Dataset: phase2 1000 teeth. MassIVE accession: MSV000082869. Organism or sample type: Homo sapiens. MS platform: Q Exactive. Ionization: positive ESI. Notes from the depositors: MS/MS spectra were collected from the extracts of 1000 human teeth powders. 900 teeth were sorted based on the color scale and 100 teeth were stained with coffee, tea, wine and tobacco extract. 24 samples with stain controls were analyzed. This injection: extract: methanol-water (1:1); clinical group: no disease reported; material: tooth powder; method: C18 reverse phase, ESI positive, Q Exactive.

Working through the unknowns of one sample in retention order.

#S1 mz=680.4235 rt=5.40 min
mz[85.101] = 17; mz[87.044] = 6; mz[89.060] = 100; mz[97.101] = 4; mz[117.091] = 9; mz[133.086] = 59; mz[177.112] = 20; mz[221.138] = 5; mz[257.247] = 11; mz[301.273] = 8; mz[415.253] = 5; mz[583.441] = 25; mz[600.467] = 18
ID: Tentatively CCCCCCCCCCCCOCCOCCOCCOCCOCCOCCOCCOCCOCCOS(=O)(=O)O or a related isomer (C30H62O13S, [M+NH4]+). Likely class: Organic sulfuric acids and derivatives.
Chance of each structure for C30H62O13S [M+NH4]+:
CCCCCCCCCCCCOCCOCCOCCOCCOCCOCCOCCOCCOCCOS(=O)(=O)O, p=0.54
other, p=0.46
Annotated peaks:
m/z 583.441 C30H63O10+ loss of H3NO3S
m/z 415.253 C18H39O10+
m/z 301.273 C18H37O3+
m/z 257.247 C16H33O2+
m/z 221.138 C10H21O5+
m/z 177.112 C8H17O4+
m/z 133.086 C6H13O3+
m/z 117.091 C6H13O2+
m/z 97.101 C7H13+
m/z 89.060 C4H9O2+
m/z 87.044 C4H7O2+
m/z 85.101 C6H13+

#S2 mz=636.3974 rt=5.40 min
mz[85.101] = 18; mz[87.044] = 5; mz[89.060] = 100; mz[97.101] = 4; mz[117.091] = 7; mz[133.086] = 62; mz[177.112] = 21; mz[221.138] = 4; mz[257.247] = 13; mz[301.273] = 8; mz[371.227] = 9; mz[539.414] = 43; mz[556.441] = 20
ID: Likely CCCCCCCCCCCCOCCOCCOCCOCCOCCOCCOCCOCCOS(=O)(=O)O or a close isomer (C28H58O12S, [M+NH4]+). Likely class: Organic sulfuric acids and derivatives.
Chance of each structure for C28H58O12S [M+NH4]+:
CCCCCCCCCCCCOCCOCCOCCOCCOCCOCCOCCOCCOS(=O)(=O)O, p=0.72
other, p=0.28
Annotated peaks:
m/z 539.414 C28H59O9+ loss of H3NO3S
m/z 371.227 C16H35O9+
m/z 301.273 C18H37O3+
m/z 257.247 C16H33O2+
m/z 221.138 C10H21O5+
m/z 177.112 C8H17O4+
m/z 133.086 C6H13O3+
m/z 117.091 C6H13O2+
m/z 97.101 C7H13+
m/z 89.060 C4H9O2+
m/z 87.044 C4H7O2+
m/z 85.101 C6H13+

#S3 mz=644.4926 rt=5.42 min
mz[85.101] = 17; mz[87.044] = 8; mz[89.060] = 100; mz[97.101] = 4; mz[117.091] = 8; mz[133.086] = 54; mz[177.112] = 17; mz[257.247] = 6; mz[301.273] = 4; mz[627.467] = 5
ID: Tentatively CCCCCCCCCCCCOCCOCCOCCOCCOCCOCCOCCOCCOCCOCCO or a related isomer (C32H66O11, [M+NH4]+). Likely class: Organooxygen compounds.
Chance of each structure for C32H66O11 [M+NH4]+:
CCCCCCCCCCCCOCCOCCOCCOCCOCCOCCOCCOCCOCCOCCO, p=0.67
CC(C)CC(C)CC(CC(C)C)OCCOCCOCCOCCOCCOCCOCCOCCOCCOCCO, p=0.03
other, p=0.30
Annotated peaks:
m/z 627.467 C32H67O11+ loss of NH3
m/z 301.273 C18H37O3+
m/z 257.247 C16H33O2+
m/z 177.112 C8H17O4+
m/z 133.086 C6H13O3+
m/z 117.091 C6H13O2+
m/z 97.101 C7H13+
m/z 89.060 C4H9O2+
m/z 87.044 C4H7O2+
m/z 85.101 C6H13+

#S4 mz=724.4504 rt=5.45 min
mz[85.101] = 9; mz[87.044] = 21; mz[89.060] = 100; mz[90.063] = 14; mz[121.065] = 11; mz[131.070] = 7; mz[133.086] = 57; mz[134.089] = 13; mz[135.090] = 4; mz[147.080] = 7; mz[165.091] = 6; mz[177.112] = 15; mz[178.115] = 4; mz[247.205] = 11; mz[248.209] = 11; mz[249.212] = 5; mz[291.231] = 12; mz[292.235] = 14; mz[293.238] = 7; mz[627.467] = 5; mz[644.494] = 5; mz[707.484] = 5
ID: Tentatively CCCCCCCCCCCCOCCOCCOCCOCCOCCOCCOCCOCCOCCOCCOS(=O)(=O)O or a related isomer (C32H66O14S, [M+NH4]+). A better scan would help confirm this.
Chance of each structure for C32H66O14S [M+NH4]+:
CCCCCCCCCCCCOCCOCCOCCOCCOCCOCCOCCOCCOCCOCCOS(=O)(=O)O, p=0.61
other, p=0.39
Annotated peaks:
m/z 627.467 C32H67O11+ loss of H3NO3S
m/z 291.231 C19H31O2+
m/z 247.205 C17H27O+
m/z 177.112 C8H17O4+
m/z 165.091 C10H13O2+
m/z 147.080 C10H11O+
m/z 133.086 C6H13O3+
m/z 131.070 C6H11O3+
m/z 121.065 C8H9O+
m/z 89.060 C4H9O2+
m/z 87.044 C4H7O2+
m/z 85.101 C6H13+

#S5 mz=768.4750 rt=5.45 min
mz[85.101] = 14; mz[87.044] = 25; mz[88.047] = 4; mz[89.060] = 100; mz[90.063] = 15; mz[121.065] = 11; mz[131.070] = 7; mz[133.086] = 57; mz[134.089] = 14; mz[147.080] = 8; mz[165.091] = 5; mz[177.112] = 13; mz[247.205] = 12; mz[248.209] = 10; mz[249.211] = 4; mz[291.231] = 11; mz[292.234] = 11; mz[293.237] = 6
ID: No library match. Formula: undetermined. By mass alone: 131.070 C6H11O3+, 89.060 C4H9O2+, 87.044 C4H7O2+, 85.101 C6H13+. Possible markers: 89.060 (polyethylene glycol unit).

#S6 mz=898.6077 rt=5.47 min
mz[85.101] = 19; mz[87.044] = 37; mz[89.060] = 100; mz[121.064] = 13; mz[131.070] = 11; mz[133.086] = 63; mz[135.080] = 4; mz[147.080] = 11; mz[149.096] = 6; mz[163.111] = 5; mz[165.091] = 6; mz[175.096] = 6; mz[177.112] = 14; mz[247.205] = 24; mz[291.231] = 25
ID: Tentatively CCCCCCCCCc1ccc(OCCOCCOCCOCCOCCOCCOCCOCCOCCOCCOCCOCCOCCOCCOCCO)cc1 or a related isomer (C45H84O16, [M+NH4]+).
Chance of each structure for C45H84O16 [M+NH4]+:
CCCCCCCCCc1ccc(OCCOCCOCCOCCOCCOCCOCCOCCOCCOCCOCCOCCOCCOCCOCCO)cc1, p=0.39
CCC(C)CCC(CC)c1ccc(OCCOCCOCCOCCOCCOCCOCCOCCOCCOCCOCCOCCOCCOCCOCCO)cc1, p=0.04
other, p=0.57
Annotated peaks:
m/z 291.231 C19H31O2+
m/z 247.205 C17H27O+
m/z 177.112 C8H17O4+
m/z 175.096 C8H15O4+
m/z 165.091 C10H13O2+
m/z 163.111 C11H15O+
m/z 149.096 C10H13O+
m/z 147.080 C10H11O+
m/z 135.080 C9H11O+
m/z 133.086 C6H13O3+
m/z 131.070 C6H11O3+
m/z 121.064 C8H9O+
m/z 89.060 C4H9O2+
m/z 87.044 C4H7O2+
m/z 85.101 C6H13+

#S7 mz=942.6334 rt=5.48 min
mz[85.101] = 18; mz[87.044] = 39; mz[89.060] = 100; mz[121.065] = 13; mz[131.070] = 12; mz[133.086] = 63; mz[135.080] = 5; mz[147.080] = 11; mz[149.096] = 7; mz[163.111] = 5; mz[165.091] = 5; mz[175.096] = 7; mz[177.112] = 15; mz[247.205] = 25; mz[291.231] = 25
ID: Tentatively CCCCCCCCCc1ccc(OCCOCCOCCOCCOCCOCCOCCOCCOCCOCCOCCOCCOCCOCCOCCOCCO)cc1 or a related isomer (C47H88O17, [M+NH4]+).
Chance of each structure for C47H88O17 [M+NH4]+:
CCCCCCCCCc1ccc(OCCOCCOCCOCCOCCOCCOCCOCCOCCOCCOCCOCCOCCOCCOCCOCCO)cc1, p=0.22
other, p=0.78
Annotated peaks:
m/z 291.231 C19H31O2+
m/z 247.205 C17H27O+
m/z 177.112 C8H17O4+
m/z 175.096 C8H15O4+
m/z 165.091 C10H13O2+
m/z 163.111 C11H15O+
m/z 149.096 C10H13O+
m/z 147.080 C10H11O+
m/z 135.080 C9H11O+
m/z 133.086 C6H13O3+
m/z 131.070 C6H11O3+
m/z 121.065 C8H9O+
m/z 89.060 C4H9O2+
m/z 87.044 C4H7O2+
m/z 85.101 C6H13+

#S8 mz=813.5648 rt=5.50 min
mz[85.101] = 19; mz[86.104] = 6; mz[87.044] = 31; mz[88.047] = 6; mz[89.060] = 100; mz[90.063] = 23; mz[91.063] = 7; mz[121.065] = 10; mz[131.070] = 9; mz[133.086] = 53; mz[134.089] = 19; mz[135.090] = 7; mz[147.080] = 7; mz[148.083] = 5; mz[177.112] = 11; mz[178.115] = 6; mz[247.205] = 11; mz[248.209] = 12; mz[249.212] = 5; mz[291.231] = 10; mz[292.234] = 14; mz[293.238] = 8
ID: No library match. Formula: undetermined. By mass alone: 89.060 C4H9O2+, 87.044 C4H7O2+, 85.101 C6H13+. Possible markers: 89.060 (polyethylene glycol unit).

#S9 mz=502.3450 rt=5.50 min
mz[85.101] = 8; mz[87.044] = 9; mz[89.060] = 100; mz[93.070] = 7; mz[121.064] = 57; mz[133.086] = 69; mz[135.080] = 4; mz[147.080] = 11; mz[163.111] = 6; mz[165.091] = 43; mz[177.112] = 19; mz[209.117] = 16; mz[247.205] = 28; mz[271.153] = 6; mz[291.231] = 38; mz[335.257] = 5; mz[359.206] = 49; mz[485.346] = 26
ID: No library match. Formula: undetermined. By mass alone: 93.070 C7H9+, 89.060 C4H9O2+, 87.044 C4H7O2+, 85.101 C6H13+. Possible markers: 89.060 (polyethylene glycol unit).

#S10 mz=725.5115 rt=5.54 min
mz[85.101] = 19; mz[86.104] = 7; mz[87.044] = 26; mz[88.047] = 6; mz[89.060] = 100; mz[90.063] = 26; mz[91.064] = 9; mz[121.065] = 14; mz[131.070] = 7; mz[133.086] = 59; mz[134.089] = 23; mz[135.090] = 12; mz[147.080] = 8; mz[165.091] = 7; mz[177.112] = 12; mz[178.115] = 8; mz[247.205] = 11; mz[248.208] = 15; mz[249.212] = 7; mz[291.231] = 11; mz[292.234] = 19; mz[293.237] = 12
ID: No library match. Formula: undetermined. By mass alone: 89.060 C4H9O2+, 87.044 C4H7O2+, 85.101 C6H13+. Possible markers: 89.060 (polyethylene glycol unit).

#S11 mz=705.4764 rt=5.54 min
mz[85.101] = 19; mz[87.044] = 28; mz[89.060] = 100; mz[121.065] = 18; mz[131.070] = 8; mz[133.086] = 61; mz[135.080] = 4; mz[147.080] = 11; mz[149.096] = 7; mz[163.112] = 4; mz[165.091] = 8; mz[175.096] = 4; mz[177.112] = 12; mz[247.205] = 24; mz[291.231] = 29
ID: Tentatively CCCCCCCCCc1ccc(OCCOCCOCCOCCOCCOCCOCCOCCOCCOCCOCCO)cc1 or a related isomer (C37H68O12, [M+H]+). Likely class: Phenol ethers.
Chance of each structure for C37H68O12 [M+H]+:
CCCCCCCCCc1ccc(OCCOCCOCCOCCOCCOCCOCCOCCOCCOCCOCCO)cc1, p=0.38
CCCCCCC(C)(C)c1ccc(OCCOCCOCCOCCOCCOCCOCCOCCOCCOCCOCCO)cc1, p=0.04
CCC(C)CCC(CC)c1ccc(OCCOCCOCCOCCOCCOCCOCCOCCOCCOCCOCCO)cc1, p=0.03
other, p=0.55
Annotated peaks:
m/z 291.231 C19H31O2+
m/z 247.205 C17H27O+
m/z 177.112 C8H17O4+
m/z 175.096 C8H15O4+
m/z 165.091 C10H13O2+
m/z 163.112 C11H15O+
m/z 149.096 C10H13O+
m/z 147.080 C10H11O+
m/z 135.080 C9H11O+
m/z 133.086 C6H13O3+
m/z 131.070 C6H11O3+
m/z 121.065 C8H9O+
m/z 89.060 C4H9O2+
m/z 87.044 C4H7O2+
m/z 85.101 C6H13+

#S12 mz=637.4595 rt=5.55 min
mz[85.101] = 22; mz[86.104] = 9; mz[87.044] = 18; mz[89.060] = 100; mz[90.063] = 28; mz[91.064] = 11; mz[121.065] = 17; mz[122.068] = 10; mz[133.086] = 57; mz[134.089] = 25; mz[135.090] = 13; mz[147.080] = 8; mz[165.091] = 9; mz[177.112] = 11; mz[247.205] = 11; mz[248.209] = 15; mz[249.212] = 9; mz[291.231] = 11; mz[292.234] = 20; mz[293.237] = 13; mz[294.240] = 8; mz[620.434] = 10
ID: Tentative composition C32H65N2O10+. Another ion of the same compound would help confirm this.
Annotated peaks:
m/z 620.434 C32H62NO10+ loss of NH3
m/z 291.231 C19H31O2+
m/z 247.205 C17H27O+
m/z 177.112 C8H17O4+
m/z 165.091 C10H13O2+
m/z 147.080 C10H11O+
m/z 133.086 C6H13O3+
m/z 121.065 C8H9O+
m/z 89.060 C4H9O2+
m/z 87.044 C4H7O2+
m/z 85.101 C6H13+

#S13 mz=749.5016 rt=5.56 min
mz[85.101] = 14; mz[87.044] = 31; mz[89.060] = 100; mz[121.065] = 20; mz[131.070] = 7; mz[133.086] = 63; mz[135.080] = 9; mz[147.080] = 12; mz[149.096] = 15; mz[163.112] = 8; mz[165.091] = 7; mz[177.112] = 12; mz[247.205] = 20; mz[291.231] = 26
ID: Tentatively CCCCCCCCCc1ccc(OCCOCCOCCOCCOCCOCCOCCOCCOCCOCCOCCOCCO)cc1 or a related isomer (C39H72O13, [M+H]+).
Chance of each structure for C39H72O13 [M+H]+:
CCCCCCCCCc1ccc(OCCOCCOCCOCCOCCOCCOCCOCCOCCOCCOCCOCCO)cc1, p=0.38
other, p=0.62
Annotated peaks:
m/z 291.231 C19H31O2+
m/z 247.205 C17H27O+
m/z 177.112 C8H17O4+
m/z 165.091 C10H13O2+
m/z 163.112 C11H15O+
m/z 149.096 C10H13O+
m/z 147.080 C10H11O+
m/z 135.080 C9H11O+
m/z 133.086 C6H13O3+
m/z 131.070 C6H11O3+
m/z 121.065 C8H9O+
m/z 89.060 C4H9O2+
m/z 87.044 C4H7O2+
m/z 85.101 C6H13+

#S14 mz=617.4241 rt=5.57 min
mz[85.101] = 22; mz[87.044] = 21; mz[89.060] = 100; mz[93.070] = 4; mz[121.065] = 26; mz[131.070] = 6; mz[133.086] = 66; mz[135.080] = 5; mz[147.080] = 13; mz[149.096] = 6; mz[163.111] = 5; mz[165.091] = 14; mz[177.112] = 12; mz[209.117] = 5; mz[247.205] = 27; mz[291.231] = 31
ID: Likely Nonoxynol-9, CCCCCCCCCc1ccc(OCCOCCOCCOCCOCCOCCOCCOCCOCCO)cc1 (C33H60O10, [M+H]+). Likely class: Phenol ethers.
Chance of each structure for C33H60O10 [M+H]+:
Nonoxynol-9, CCCCCCCCCc1ccc(OCCOCCOCCOCCOCCOCCOCCOCCOCCO)cc1, p=0.73
CCC(C)CC(C)(CC)c1ccc(OCCOCCOCCOCCOCCOCCOCCOCCOCCO)cc1, p=0.04
other, p=0.23
Annotated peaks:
m/z 291.231 C19H31O2+ (*CCOCCOc1ccc(CCCCCCCCC)cc1)
m/z 247.205 C17H27O+ (*CCOc1ccc(CCCCCCCCC)cc1)
m/z 209.117 C12H17O3+
m/z 177.112 C8H17O4+ (*CCOCCOCCOCCO)
m/z 165.091 C10H13O2+
m/z 163.111 C11H15O+
m/z 149.096 C10H13O+
m/z 147.080 C10H11O+
m/z 135.080 C9H11O+
m/z 133.086 C6H13O3+ (*CCOCCOCCO)
m/z 131.070 C6H11O3+
m/z 121.065 C8H9O+
m/z 93.070 C7H9+
m/z 89.060 C4H9O2+ (*CCOCCO)
m/z 87.044 C4H7O2+
m/z 85.101 C6H13+ (*CCCCCC)

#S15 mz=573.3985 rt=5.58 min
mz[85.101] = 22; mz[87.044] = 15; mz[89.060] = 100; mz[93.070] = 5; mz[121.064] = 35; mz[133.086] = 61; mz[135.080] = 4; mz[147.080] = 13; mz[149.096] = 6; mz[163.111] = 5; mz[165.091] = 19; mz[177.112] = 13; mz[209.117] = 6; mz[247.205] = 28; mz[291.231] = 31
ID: Tentatively CCCCCCCCCc1ccc(OCCOCCOCCOCCOCCOCCOCCOCCO)cc1 or a related isomer (C31H56O9, [M+H]+). Likely class: Phenol ethers.
Chance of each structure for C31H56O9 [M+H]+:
CCCCCCCCCc1ccc(OCCOCCOCCOCCOCCOCCOCCOCCO)cc1, p=0.25
CCCCCCC(C)(C)c1ccc(OCCOCCOCCOCCOCCOCCOCCOCCO)cc1, p=0.06
CCC(C)CCC(CC)c1ccc(OCCOCCOCCOCCOCCOCCOCCOCCO)cc1, p=0.03
other, p=0.66
Annotated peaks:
m/z 291.231 C19H31O2+
m/z 247.205 C17H27O+
m/z 209.117 C12H17O3+
m/z 165.091 C10H13O2+
m/z 163.111 C11H15O+
m/z 149.096 C10H13O+
m/z 147.080 C10H11O+
m/z 135.080 C9H11O+
m/z 121.064 C8H9O+
m/z 93.070 C7H9+
m/z 87.044 C4H7O2+
m/z 85.101 C6H13+
